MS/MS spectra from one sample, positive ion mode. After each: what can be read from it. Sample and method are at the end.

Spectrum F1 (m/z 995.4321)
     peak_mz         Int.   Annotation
     145.049          999
     163.060          914
     319.227          740
     173.045          468    C7H9O5+
     191.055          433   C7H11O6+
     325.112          398 C12H21O10+
     301.214          288  C20H29O2+
     127.038          218
     317.087          193
     320.232          182
     991.436          165
     155.034          164    C7H7O4+
     353.108          160 C13H21O11+
     335.098          149
      85.030          120
     992.421          109
     109.029          100    C6H5O2+
     273.224           98
     302.212           98
     491.264           94
     309.118           91
     326.114           82
-> Ion formula probably C45H71O24+. (p = 0.89). Elutes at 308 s.

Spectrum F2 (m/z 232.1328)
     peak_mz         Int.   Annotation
     204.102          999 C12H14NO2+
     189.078          405 C11H11NO2+•
     232.133          163 C14H18NO2+ (precursor)
     175.097          157
     176.105          116
     135.104           93
     162.093           82
     161.081           77
     158.095           76
     205.104           74
     174.091           65  C11H12NO+
     134.097           50    C9H12N+
     190.080           50
     203.091           37
     148.112           36
     132.081           35
     146.098           31
-> Ion C14H18NO2+, likely [M+H]+ of C14H17NO2; structure open. A better scan would help confirm this. (p = 0.76). Elutes at 315 s.
Chance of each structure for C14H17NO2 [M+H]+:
Pyrrolidine, 1-(m-methoxycinnamoyl)-, COc1cccc(C=CC(=O)N2CCCC2)c1, p=0.25
Piperlotine A, COc1ccc(C=CC(=O)N2CCCC2)cc1, p=0.04
something else, p=0.71

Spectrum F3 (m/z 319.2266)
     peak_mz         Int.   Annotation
     255.211          999
     121.101          851     C9H13+
     273.221          840   C19H29O+
     109.101          631     C8H13+
     147.117          475    C11H15+
     301.216          399
     139.111          339    C9H15O+
     135.117          329    C10H15+
     165.127          301   C11H17O+
     133.100          294    C10H13+
     283.204          284   C20H27O+
     119.084          277
     319.225          268 C20H31O3+ (precursor)
     123.116          260     C9H15+
     149.132          255    C11H17+
     107.084          254     C8H11+
      95.086          246     C7H11+
     159.117          232    C12H15+
     145.101          229    C11H13+
     199.149          208
     256.214          198
     191.144          189
-> Ion C20H31O3+, likely [M+H]+ of C20H30O3; structure open. Likely class: Prenol lipids. (p = 0.95). Elutes at 312 s.
Chance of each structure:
Isosteviol, CC12CCC3C(CCC4C(C)(C(=O)O)CCCC34C)(CC1=O)C2 as [M+H]+, p=0.23
Steviol, C=C1CC23CCC4C(C)(C(=O)O)CCCC4(C)C2CCC1(O)C3 as [M+H]+, p=0.12
C=C1CCC2C(C)(C(=O)O)CCCC2(C)C1CCC(=CCO)CO as [M+H-H2O]+, p=0.08
something else, p=0.57

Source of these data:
Source given for the study: food metagenome
Acquired on: maXis
Sample: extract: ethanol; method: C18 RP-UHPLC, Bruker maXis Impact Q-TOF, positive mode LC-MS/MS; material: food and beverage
Title: Global Foodomics dataset 3500
Keywords: food
